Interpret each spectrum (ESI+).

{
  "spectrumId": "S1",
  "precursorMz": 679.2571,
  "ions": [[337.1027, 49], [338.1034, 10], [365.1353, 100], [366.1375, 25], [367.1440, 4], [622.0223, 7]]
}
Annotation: Ranked ion formulas (unconfirmed): C28H43N2O17+ 0.09. It comes off at 11 s.

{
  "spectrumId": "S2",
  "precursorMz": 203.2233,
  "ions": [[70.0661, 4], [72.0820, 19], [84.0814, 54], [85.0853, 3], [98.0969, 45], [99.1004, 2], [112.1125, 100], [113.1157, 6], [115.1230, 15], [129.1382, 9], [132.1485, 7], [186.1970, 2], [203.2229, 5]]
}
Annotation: Likely Spermine, NCCCNCCCCNCCCN (C10H26N4, [M+H]+). It comes off at 14 s.

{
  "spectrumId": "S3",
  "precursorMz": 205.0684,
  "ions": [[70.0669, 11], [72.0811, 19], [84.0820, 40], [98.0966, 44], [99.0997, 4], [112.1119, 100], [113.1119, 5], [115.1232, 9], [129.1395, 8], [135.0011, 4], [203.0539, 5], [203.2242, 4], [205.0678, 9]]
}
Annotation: No confident match or formula. It comes off at 17 s.

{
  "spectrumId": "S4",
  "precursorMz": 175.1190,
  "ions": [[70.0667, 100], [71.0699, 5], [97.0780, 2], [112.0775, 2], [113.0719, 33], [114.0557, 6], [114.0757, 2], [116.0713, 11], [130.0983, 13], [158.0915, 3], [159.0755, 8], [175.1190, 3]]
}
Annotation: The ion is C6H15N4O2+. A better scan would help confirm this. Some main peaks are unassigned, so the spectrum may be mixed. It comes off at 19 s.

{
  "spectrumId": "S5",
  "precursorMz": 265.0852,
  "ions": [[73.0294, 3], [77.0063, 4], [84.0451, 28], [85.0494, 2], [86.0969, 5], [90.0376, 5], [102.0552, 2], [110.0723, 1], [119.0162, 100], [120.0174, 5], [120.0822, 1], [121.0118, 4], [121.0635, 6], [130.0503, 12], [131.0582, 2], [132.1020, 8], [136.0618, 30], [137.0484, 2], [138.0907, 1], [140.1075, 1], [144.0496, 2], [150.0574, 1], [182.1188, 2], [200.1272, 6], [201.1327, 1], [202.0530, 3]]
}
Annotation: Likely Glutamyl-S-methylcysteine, CSCC(NC(=O)CCC(N)C(=O)O)C(=O)O (C9H16N2O5S, [M+H]+). Class: Carboxylic acids and derivatives. It comes off at 24 s.
Peak assignments: 84.0451 = C4H6NO+; 86.0969 = C5H12N+; 90.0376 = C3H8NS+; 119.0162 = C4H7O2S+ (piece *C(CSC)C(=O)O); 121.0118 = C7H5S+; 130.0503 = C5H8NO3+ (piece *C(=O)CCC(N)C(=O)O); 132.1020 = C6H14NO2+
Chance of each structure for C9H16N2O5S [M+H]+: Glutamyl-S-methylcysteine, CSCC(NC(=O)CCC(N)C(=O)O)C(=O)O: 70%; not listed: 30%

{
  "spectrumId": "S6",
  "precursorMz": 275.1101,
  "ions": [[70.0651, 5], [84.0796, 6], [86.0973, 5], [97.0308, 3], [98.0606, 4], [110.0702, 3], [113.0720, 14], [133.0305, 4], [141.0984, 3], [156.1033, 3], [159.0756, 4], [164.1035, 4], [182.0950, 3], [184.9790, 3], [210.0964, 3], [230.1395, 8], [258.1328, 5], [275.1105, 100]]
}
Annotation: Fragments with one fitting formula: 98.0606 C5H8NO+, 70.0651 C4H8N+. It comes off at 25 s.

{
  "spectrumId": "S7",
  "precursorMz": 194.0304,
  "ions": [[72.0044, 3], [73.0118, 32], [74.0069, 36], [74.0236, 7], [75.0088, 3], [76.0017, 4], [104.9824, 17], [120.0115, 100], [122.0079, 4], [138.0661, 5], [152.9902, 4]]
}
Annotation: Tentative composition C6H12NO2S2+. The call may need more than this one scan. It comes off at 39 s.
Peak assignments: 74.0069 = C2H4NS+; 74.0236 = C2H4NO2+; 104.9824 = C3H5S2+ (C3H7NO2 lost); 120.0115 = C3H6NO2S+ (C3H6S lost)
Chance of each structure for C6H11NO2S2 [M+H]+: s-allylmercaptocysteine, C=CCSSCC(N)C(=O)O: 38%; C=C(C)SSCC(N)C(=O)O (in silico): 3%; not listed: 59%

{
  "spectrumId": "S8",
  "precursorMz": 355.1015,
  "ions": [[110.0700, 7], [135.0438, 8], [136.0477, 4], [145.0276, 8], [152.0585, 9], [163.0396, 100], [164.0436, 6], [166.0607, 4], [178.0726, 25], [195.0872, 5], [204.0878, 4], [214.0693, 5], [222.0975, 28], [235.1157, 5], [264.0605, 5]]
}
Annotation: Ranked ion formulas (unconfirmed): C10H20N4O8P+ 0.18; C15H16N4NaO5+ 0.08. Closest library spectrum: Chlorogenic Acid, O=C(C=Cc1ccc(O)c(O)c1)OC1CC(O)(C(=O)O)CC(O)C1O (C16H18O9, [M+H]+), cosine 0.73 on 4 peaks; too weak to name it. It comes off at 61 s.

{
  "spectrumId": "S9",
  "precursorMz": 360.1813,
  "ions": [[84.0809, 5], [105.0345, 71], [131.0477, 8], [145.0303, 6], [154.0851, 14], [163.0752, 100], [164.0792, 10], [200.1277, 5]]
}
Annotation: Tentative composition C20H26NO5+. The call may need more than this one scan. It comes off at 89 s.
Peak assignments: 105.0345 = C7H5O+; 163.0752 = C10H11O2+; 200.1277 = C10H18NO3+
Chance of each structure for C20H22O5 [M+NH4]+: Di(propylene glycol) dibenzoate, CC(COCC(C)OC(=O)c1ccccc1)OC(=O)c1ccccc1: 16%; 2-(2-benzoyloxypropoxy)propyl benzoate, CC(COC(=O)c1ccccc1)OCC(C)OC(=O)c1ccccc1: 9%; 3-(3-benzoyloxypropoxy)propyl benzoate, O=C(OCCCOCCCOC(=O)c1ccccc1)c1ccccc1: 7%; 2-(1-benzoyloxypropan-2-yloxy)propyl benzoate, CC(COC(=O)c1ccccc1)OC(C)COC(=O)c1ccccc1: 3%; not listed: 65%

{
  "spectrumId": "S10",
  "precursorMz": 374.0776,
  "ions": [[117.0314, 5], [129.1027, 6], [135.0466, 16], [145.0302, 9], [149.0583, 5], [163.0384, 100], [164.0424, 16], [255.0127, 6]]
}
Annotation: Fragments with one fitting formula: 129.1027 C6H13N2O+. Ranked ion formulas (unconfirmed): C12H16N5O7S+ 0.15. It comes off at 133 s.

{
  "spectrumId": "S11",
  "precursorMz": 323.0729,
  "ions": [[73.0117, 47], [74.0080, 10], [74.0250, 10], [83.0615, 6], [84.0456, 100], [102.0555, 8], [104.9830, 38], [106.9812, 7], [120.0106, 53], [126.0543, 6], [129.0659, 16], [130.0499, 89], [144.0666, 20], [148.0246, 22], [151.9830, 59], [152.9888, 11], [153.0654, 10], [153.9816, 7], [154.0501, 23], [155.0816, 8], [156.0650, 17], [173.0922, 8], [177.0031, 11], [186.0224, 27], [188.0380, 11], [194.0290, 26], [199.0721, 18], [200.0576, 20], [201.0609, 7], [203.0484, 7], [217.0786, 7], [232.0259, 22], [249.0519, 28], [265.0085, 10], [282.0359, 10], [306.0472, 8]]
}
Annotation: The ion is C11H19N2O5S2+. Class: Carboxylic acids and derivatives. It comes off at 145 s.
Peak assignments: 73.0117 = C3H5S+; 83.0615 = C4H7N2+; 102.0555 = C4H8NO2+; 104.9830 = C3H5S2+; 120.0106 = C3H6NO2S+; 126.0543 = C6H8NO2+; 129.0659 = C5H9N2O2+; 130.0499 = C5H8NO3+; 144.0666 = C6H10NO3+; 151.9830 = C3H6NO2S2+; 153.0654 = C7H9N2O2+; 153.9816 = C2H4NO5S+; 154.0501 = C7H8NO3+; 155.0816 = C7H11N2O2+; 156.0650 = C7H10NO3+; 173.0922 = C7H13N2O3+; 177.0031 = C6H9O2S2+; 186.0224 = C7H8NO3S+; 188.0380 = C7H10NO3S+; 199.0721 = C8H11N2O4+; 203.0484 = C7H11N2O3S+; 306.0472 = C11H16NO5S2+ (NH3 lost)

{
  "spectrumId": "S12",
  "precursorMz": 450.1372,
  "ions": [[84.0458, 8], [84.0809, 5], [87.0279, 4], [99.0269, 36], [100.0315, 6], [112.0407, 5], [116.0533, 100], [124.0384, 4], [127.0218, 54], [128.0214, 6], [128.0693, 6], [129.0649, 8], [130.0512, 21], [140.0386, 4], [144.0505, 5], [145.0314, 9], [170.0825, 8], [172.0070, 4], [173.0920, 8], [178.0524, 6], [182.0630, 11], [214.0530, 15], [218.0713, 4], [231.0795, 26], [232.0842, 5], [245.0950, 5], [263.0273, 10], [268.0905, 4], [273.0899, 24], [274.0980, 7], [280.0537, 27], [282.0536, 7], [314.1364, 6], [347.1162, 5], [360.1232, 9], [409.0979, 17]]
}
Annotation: Tentatively CC=CSCC(NC(=O)CCC(N)C(=O)O)C(=O)NC(CS(=O)C=CC)C(=O)O or a related isomer (C17H27N3O7S2, [M+H]+). Class: Carboxylic acids and derivatives. It comes off at 164 s.
Peak assignments: 84.0809 = C5H10N+; 99.0269 = C5H7S+; 116.0533 = C5H10NS+; 127.0218 = C6H7OS+; 145.0314 = C6H9O2S+; 173.0920 = C7H13N2O3+; 182.0630 = C9H12NOS+; 214.0530 = C9H12NO3S+; 231.0795 = C9H15N2O3S+; 273.0899 = C11H17N2O4S+; 282.0536 = C11H12N3O4S+; 347.1162 = C15H23O7S+; 360.1232 = C14H22N3O6S+ (C3H6OS lost); 409.0979 = C14H23N3O7S2+•

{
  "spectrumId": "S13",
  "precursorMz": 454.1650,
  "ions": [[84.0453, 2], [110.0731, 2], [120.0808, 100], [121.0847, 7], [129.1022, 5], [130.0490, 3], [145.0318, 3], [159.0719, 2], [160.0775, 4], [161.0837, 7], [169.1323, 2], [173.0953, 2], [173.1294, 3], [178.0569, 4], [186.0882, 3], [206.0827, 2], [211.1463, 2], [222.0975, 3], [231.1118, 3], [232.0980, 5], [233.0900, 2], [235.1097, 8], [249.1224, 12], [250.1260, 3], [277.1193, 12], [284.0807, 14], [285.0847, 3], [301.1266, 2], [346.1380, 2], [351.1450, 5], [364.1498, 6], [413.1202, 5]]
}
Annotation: C20H28N3O7S+; most likely C20H27N3O7S as [M+H]+. No structure assigned. Class: Carboxylic acids and derivatives. It comes off at 179 s.
Peak assignments: 120.0808 = C8H10N+; 129.1022 = C6H13N2O+; 232.0980 = C13H14NO3+; 249.1224 = C13H17N2O3+; 277.1193 = C14H17N2O4+; 284.0807 = C9H18NO7S+; 351.1450 = C18H23O7+; 364.1498 = C17H22N3O6+ (C3H6OS lost)
Chance of each structure for C20H27N3O7S [M+H]+: C=CC[S+]([O-])CC(NC(=O)C(Cc1ccccc1)NC(=O)CCC(N)C(=O)O)C(=O)O (in silico): 16%; not listed: 84%

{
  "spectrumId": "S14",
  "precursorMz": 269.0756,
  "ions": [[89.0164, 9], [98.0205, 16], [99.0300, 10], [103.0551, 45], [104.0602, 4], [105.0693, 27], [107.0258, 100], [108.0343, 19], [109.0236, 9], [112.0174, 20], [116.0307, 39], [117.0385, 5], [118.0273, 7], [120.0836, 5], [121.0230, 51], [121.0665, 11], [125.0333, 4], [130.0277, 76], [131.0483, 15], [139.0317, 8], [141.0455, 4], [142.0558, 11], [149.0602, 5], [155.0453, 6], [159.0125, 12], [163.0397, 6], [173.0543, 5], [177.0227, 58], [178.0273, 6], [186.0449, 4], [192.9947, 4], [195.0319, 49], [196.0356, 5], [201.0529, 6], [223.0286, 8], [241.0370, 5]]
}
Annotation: Fragments with one fitting formula: 155.0453 C6H7N2O3+. It comes off at 184 s.

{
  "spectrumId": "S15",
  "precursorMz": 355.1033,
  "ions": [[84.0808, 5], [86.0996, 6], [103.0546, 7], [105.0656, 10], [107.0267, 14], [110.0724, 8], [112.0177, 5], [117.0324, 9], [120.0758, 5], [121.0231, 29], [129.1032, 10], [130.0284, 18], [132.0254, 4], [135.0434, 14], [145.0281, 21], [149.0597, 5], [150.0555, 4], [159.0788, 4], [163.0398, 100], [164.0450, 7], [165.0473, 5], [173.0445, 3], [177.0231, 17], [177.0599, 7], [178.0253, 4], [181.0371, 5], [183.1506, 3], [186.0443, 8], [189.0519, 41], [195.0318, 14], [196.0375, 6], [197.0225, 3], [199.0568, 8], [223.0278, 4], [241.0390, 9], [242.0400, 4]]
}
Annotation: Fragments with one fitting formula: 105.0656 C3H9N2O2+, 103.0546 C8H7+. It comes off at 185 s.

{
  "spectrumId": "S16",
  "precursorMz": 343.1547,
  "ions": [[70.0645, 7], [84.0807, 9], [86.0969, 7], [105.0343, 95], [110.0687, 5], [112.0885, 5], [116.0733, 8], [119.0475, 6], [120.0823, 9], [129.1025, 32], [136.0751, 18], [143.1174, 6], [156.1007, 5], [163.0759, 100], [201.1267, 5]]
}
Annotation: Fragments with one fitting formula: 129.1025 C6H13N2O+, 86.0969 C5H12N+, 84.0807 C5H10N+, 70.0645 C4H8N+. It comes off at 190 s.

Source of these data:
Source given for the study: food fermentation metagenome
MS platform: maXis
Preparation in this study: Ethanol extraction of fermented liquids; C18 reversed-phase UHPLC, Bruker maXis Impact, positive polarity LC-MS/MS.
Run details: material: Vinegar; setting: beverage; food ontology: watermelon; method: C18 RP-UHPLC, positive mode, maXis Impact; extract: ethanol
Data set: GFOP - Food - Plate3 fermentedLQ
MassIVE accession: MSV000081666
